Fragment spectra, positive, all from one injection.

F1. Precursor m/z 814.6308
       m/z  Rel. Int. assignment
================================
   184.073        100 C5H15NO4P+
   213.219         17 C14H29O+
   175.132         14 C9H19O3+
   257.252         13
   629.539         13
   185.074         12
   207.996         11
   188.080         11
   605.547         11 C39H73O4+
   630.547         10 C40H72NO4+
   214.252         10 C14H32N+
   177.114         10
   631.555         10
   183.956          9
Call: Likely formula C46H88NO8P ([M+H]+, ion C46H89NO8P+). Class: Glycerophospholipids. Estimated probability 0.76. tR 717 s.

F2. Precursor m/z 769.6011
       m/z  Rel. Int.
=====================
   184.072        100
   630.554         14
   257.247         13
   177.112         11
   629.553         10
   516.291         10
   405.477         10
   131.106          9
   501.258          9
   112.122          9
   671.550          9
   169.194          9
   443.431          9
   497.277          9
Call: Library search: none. Formula: undetermined. Small ions: 169.194 C12H25+. tR 724 s.

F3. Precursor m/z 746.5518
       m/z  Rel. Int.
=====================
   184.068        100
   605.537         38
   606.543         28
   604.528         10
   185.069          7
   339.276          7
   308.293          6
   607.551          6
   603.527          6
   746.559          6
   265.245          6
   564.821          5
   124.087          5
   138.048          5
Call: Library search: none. Formula: undetermined. Losses from the precursor: C2H8NO4P to 605.537. tR 783 s.

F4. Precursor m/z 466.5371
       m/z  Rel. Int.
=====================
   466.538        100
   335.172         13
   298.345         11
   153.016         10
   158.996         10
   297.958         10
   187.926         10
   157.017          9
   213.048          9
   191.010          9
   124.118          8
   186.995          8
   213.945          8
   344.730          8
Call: Tentative composition C32H68N+. A better scan would help confirm this. tR 797 s.

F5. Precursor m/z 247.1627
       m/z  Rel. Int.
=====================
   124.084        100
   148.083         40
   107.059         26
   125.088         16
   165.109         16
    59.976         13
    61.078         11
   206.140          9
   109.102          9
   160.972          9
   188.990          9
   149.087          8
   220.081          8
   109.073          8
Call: Tentative composition C11H23N2O4+. A better scan would help confirm this. tR 822 s.

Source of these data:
Organism or sample type: Homo sapiens
MS platform: maXis
Run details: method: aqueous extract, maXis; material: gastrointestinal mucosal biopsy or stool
Dataset: Human dataset
Keywords: Human, Gastrointestinal tract
